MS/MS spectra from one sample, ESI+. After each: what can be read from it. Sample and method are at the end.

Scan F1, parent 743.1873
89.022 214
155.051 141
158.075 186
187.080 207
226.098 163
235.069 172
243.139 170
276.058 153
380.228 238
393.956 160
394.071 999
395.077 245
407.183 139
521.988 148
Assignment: Low-mass fragments fit 89.022 C3H5O3+. It comes off at 201 s.

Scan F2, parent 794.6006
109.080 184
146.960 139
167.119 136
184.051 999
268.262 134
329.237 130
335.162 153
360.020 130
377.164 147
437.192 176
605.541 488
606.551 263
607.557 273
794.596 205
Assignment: No confident match or formula. It comes off at 326 s.

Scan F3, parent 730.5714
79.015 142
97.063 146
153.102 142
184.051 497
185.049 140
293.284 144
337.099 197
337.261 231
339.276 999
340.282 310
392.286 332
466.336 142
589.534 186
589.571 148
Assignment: Ion formula probably C41H81NO7P+. It comes off at 366 s.

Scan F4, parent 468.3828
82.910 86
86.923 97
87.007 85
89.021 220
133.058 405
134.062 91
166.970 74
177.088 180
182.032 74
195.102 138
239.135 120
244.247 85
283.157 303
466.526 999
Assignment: Low-mass fragments fit 87.007 C3H3O3+. It comes off at 366 s.

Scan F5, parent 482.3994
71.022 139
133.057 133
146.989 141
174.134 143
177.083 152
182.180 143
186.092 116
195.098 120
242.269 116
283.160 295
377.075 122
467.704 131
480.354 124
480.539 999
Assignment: Low-mass fragments fit 174.134 C6H16N5O+. It comes off at 388 s.

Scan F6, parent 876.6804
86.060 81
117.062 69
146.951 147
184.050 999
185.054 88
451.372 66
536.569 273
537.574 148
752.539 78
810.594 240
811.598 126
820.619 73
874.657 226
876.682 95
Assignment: Low-mass fragments fit 86.060 C4H8NO+. It comes off at 455 s.

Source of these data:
Species: Homo sapiens
Acquired on: maXis
Material: mouth rinse
Method: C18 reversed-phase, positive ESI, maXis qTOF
Dataset: Cross Sectional CF Sputum Samples
